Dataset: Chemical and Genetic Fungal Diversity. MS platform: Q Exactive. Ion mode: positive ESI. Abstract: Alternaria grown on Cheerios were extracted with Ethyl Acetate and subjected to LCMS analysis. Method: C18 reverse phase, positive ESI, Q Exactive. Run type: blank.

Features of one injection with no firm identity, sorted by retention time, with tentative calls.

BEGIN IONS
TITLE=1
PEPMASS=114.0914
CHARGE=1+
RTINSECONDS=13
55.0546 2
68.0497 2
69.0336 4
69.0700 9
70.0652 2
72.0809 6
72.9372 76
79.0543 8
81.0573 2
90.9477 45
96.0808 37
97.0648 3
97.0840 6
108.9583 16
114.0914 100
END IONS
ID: C6H12NO+; most likely C6H11NO as [M+H]+. No structure assigned.

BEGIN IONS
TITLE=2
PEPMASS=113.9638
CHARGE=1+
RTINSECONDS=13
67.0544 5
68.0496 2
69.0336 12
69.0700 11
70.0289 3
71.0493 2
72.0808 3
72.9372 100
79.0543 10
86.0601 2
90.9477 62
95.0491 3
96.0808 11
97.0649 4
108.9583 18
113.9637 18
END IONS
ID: Likely iron adduct ion: FeC2H4NO+. Estimated probability 0.97.

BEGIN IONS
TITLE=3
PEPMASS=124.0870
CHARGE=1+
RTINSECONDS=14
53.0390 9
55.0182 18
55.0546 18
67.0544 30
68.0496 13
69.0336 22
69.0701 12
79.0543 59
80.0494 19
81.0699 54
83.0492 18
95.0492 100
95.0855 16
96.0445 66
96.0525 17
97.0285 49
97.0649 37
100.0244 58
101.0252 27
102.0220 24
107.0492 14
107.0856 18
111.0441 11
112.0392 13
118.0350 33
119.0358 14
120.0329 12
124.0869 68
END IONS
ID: Tentative composition C6H10N3+.

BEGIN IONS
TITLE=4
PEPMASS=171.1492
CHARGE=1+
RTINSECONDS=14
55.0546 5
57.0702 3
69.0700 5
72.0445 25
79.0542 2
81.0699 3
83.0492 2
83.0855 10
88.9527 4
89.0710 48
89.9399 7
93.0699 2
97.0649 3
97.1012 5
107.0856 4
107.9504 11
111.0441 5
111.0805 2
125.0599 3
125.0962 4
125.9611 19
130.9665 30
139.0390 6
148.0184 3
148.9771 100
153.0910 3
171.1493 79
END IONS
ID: Tentative composition C9H19N2O+.

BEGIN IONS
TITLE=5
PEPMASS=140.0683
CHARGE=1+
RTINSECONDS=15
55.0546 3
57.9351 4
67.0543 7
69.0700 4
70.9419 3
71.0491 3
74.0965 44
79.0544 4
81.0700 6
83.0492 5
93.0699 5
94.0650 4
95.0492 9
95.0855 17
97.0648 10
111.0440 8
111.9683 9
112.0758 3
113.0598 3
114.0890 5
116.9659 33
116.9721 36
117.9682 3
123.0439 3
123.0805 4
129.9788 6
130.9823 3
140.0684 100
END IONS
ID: Tentative composition C5H11NNaO2+. May be an in-source fragment. Some main peaks are unassigned, so the spectrum may be mixed.

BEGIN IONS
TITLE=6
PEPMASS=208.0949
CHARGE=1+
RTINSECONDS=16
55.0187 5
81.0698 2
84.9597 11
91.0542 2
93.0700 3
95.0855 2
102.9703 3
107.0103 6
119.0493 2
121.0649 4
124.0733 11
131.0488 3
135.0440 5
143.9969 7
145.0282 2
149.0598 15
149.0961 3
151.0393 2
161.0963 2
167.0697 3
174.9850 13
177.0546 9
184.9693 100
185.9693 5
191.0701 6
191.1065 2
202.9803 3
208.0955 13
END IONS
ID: Tentative composition C9H15NNaO3+. Another ion of the same compound would help confirm this. Some main peaks are unassigned, so the spectrum may be mixed.

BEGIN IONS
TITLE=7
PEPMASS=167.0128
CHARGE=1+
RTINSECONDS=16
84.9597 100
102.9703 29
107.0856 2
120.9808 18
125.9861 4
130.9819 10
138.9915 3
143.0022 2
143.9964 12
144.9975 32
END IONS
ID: Likely inorganic or metal-containing ion. Estimated probability 0.80.

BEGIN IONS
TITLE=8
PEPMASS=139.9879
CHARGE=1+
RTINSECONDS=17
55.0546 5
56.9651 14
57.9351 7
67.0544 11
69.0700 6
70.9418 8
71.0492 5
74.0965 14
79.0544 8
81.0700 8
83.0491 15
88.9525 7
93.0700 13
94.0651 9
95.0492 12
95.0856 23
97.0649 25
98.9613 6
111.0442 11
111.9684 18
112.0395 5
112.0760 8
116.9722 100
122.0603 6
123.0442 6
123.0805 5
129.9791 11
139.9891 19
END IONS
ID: Likely inorganic or metal-containing ion. A better scan would help confirm this. Estimated probability 0.78.

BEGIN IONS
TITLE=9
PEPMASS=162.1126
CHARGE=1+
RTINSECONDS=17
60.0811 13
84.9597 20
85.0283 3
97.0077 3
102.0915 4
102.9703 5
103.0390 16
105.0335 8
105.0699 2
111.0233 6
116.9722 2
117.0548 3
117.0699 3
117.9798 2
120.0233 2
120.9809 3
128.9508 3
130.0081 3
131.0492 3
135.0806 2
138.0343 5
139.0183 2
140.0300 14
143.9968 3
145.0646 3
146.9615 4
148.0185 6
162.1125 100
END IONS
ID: Tentative composition C7H16NO3+.

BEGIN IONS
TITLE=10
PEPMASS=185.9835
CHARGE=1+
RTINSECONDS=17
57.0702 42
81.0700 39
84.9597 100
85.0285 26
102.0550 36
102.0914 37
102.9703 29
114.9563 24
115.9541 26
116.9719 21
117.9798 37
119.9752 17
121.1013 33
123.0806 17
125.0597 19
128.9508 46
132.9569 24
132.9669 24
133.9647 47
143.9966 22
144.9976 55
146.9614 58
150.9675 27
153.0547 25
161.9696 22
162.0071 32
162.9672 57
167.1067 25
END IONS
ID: Likely inorganic or metal-containing ion. A better scan would help confirm this. Estimated probability 0.78.

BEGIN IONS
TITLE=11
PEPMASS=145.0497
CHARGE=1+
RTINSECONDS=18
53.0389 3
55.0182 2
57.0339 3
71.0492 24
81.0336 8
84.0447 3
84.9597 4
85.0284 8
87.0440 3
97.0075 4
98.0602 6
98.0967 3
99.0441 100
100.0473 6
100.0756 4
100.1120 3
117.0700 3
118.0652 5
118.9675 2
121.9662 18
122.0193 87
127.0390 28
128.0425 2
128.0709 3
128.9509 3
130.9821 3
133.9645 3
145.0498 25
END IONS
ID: Ion formula C6H9O4+; adduct and structure open. A better scan would help confirm this. Estimated probability 0.98.
Peaks:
71.0492 = C4H7O+
81.0336 = C5H5O+
85.0284 = C4H5O2+
99.0441 = C5H7O2+
127.0390 = C6H7O3+
145.0498 = precursor

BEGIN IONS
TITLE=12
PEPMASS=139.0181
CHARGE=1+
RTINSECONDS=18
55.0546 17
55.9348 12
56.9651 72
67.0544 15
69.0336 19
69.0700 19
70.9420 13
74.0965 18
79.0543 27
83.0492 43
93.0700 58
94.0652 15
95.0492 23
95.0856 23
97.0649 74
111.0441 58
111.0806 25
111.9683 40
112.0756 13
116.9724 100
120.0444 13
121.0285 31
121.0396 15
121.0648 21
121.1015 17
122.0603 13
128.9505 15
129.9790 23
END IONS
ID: Unassigned.

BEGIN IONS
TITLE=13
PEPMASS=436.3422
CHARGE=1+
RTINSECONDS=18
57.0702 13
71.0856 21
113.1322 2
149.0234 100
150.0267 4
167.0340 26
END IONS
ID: C26H46NO4+; most likely C26H42O4 as [M+NH4]+. No structure assigned. Class: Benzene and substituted derivatives. Estimated probability 0.93.
Possible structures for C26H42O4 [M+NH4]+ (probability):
Dinonyl phthalate, CCCCCCCCCOC(=O)c1ccccc1C(=O)OCCCCCCCCC (0.11)
Octyl decyl phthalate, CCCCCCCCCCOC(=O)c1ccccc1C(=O)OCCCCCCCC (0.05)
1-O-heptyl 2-O-undecyl benzene-1,2-dicarboxylate, CCCCCCCCCCCOC(=O)c1ccccc1C(=O)OCCCCCCC (0.04)
bis(2-ethylheptyl) benzene-1,2-dicarboxylate, CCCCCC(CC)COC(=O)c1ccccc1C(=O)OCC(CC)CCCCC (0.03)
other (0.77)
Peaks:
57.0702 = C4H9+
71.0856 = C5H11+
149.0234 = C8H5O3+
167.0340 = C8H7O4+

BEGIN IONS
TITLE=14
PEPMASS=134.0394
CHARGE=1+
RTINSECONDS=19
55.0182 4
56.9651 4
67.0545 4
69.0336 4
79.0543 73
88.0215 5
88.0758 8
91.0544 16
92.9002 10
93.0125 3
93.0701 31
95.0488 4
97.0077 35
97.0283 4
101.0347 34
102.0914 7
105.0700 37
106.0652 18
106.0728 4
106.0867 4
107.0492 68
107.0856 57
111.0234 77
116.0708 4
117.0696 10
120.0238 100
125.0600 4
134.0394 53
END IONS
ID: No annotation.

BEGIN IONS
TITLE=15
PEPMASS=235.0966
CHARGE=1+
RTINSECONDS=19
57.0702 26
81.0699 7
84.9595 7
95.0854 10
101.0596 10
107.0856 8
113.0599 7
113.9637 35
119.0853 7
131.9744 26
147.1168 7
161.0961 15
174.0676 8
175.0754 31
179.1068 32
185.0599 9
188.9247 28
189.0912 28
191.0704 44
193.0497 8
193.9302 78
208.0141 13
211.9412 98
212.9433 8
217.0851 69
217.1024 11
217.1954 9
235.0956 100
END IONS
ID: Ion formula C13H15O4+; adduct and structure open.

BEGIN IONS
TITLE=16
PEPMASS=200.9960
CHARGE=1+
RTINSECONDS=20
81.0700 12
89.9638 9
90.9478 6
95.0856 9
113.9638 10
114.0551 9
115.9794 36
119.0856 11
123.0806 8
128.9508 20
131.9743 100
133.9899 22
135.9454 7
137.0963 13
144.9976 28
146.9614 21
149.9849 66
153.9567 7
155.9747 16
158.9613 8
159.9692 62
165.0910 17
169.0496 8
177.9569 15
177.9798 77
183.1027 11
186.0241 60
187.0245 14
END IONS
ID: Likely inorganic or metal-containing ion. Estimated probability 0.80.

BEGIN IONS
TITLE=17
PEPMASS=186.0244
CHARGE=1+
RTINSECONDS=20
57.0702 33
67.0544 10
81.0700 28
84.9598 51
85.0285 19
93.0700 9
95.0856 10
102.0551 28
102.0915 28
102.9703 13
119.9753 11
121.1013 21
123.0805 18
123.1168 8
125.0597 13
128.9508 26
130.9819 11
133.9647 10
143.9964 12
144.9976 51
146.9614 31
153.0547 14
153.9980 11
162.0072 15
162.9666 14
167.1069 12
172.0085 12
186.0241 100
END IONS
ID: Mass differences fit CH4O to 153.9980.

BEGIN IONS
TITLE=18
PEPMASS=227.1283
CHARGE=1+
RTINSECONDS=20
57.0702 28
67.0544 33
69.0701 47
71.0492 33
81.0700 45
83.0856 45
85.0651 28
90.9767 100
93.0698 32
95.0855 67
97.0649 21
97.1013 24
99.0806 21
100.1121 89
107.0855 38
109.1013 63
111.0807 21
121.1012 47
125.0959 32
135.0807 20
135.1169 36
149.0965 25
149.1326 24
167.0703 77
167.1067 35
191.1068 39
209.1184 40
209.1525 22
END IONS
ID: C12H19O4+; most likely C12H18O4 as [M+H]+. No structure assigned. A better scan would help confirm this. Estimated probability 0.85.
Peaks:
57.0702 = C4H9+
67.0544 = C5H7+
69.0701 = C5H9+
71.0492 = C4H7O+
81.0700 = C6H9+
83.0856 = C6H11+
85.0651 = C5H9O+
93.0698 = C7H9+
95.0855 = C7H11+
97.0649 = C6H9O+
97.1013 = C7H13+
99.0806 = C6H11O+
107.0855 = C8H11+
109.1013 = C8H13+
111.0807 = C7H11O+
121.1012 = C9H13+
125.0959 = C8H13O+
135.0807 = C9H11O+
135.1169 = C10H15+
149.0965 = C10H13O+
149.1326 = C11H17+
167.0703 = C9H11O3+
167.1067 = C10H15O2+
191.1068 = C12H15O2+

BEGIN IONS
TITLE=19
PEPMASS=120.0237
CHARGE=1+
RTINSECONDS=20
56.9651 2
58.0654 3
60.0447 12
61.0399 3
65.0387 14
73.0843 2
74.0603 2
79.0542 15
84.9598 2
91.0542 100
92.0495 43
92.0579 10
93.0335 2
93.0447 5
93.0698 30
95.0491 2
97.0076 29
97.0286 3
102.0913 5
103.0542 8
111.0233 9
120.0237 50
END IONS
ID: Fragments with one fitting formula: 60.0447 C2H6NO+.
